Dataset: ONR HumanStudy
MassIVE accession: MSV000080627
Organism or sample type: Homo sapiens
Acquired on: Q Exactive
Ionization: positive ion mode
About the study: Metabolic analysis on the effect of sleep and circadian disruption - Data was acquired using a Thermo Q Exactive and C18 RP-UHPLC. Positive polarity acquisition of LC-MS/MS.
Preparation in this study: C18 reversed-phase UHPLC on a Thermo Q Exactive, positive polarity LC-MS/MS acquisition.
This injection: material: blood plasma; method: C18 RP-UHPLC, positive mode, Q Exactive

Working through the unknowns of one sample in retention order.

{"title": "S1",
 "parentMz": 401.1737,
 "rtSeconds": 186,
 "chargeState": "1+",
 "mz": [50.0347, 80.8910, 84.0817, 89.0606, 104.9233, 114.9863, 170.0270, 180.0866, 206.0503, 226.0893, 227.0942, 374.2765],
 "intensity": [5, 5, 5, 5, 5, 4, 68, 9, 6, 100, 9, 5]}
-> Small ions: 84.0817 C5H10N+. Ranked ion formulas (unconfirmed): C18H29N2O6S+, score 0.15. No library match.

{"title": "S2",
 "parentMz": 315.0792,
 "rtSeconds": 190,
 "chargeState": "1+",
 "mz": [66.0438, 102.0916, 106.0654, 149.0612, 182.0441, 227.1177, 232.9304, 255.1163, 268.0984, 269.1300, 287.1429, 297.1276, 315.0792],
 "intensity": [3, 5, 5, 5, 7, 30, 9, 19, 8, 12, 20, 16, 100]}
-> Ion formula C10H16N2NaO8+; adduct and structure open. Another ion of the same compound would help confirm this.

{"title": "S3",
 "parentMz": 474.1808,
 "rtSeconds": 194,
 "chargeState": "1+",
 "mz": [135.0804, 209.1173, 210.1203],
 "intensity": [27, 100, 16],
 "assignment": ["C9H11O+", "C12H17O3+", ""]}
-> Best ion formula, uncertain: C21H32NO9S+.
Ranked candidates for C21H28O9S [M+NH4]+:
- CC(C)(c1ccc(OCC(O)CO)cc1)c1ccc(OCC(O)COS(=O)(=O)O)cc1 (in silico), p=12%
- something else, p=88%

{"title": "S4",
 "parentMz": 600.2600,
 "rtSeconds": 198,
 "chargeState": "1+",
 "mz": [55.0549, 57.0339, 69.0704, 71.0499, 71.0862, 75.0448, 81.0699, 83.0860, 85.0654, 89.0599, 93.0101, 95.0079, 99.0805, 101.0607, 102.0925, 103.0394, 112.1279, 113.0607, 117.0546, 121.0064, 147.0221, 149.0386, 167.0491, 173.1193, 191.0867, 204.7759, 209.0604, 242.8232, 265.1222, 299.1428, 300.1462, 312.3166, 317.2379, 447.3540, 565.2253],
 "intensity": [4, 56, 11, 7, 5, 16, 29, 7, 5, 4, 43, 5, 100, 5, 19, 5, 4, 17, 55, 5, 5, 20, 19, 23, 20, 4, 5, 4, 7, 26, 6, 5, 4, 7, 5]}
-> Small ions: 117.0546 C5H9O3+, 113.0607 C6H9O2+, 102.0925 C5H12NO+, 85.0654 C5H9O+, 83.0860 C6H11+, 81.0699 C6H9+, 75.0448 C3H7O2+, 71.0862 C5H11+, 71.0499 C4H7O+, 69.0704 C5H9+, 57.0339 C3H5O+. Formula: undetermined. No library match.

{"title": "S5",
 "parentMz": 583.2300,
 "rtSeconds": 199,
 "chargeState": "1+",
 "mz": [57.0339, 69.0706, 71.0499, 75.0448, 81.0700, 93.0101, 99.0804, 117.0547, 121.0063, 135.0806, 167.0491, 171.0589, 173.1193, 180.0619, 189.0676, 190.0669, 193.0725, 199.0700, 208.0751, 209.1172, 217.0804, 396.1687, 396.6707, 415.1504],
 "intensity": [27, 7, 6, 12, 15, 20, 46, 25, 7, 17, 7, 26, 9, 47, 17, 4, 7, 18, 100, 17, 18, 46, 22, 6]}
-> Small ions: 117.0547 C5H9O3+, 81.0700 C6H9+, 75.0448 C3H7O2+, 71.0499 C4H7O+, 69.0706 C5H9+, 57.0339 C3H5O+. Formula: undetermined. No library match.

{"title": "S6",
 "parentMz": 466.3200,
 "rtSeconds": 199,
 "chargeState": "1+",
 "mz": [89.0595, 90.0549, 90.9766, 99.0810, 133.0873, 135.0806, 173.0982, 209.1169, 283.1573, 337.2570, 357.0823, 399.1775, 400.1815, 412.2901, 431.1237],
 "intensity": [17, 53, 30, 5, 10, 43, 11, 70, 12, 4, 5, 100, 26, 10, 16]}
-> Losses from the precursor: 3 H2O to 412.2901. Small ions: 90.0549 C3H8NO2+, 89.0595 C4H9O2+. Formula: undetermined. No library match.

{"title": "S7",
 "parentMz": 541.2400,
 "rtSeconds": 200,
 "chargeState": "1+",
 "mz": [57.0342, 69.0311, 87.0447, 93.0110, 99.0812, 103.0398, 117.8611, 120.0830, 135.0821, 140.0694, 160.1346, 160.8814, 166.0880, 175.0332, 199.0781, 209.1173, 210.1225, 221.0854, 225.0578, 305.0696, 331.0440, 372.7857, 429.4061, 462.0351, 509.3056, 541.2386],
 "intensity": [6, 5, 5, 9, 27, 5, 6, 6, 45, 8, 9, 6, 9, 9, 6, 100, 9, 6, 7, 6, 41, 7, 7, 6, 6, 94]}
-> Small ions: 99.0812 C6H11O+, 87.0447 C4H7O2+, 57.0342 C3H5O+. Formula: undetermined. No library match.

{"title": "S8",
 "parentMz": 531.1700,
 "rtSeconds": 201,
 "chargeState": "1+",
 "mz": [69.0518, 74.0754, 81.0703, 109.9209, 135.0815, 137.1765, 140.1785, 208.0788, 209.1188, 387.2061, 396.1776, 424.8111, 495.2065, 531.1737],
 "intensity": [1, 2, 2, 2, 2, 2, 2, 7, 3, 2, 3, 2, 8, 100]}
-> Small ions: 135.0815 C9H11O+, 81.0703 C6H9+. Formula: undetermined. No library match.
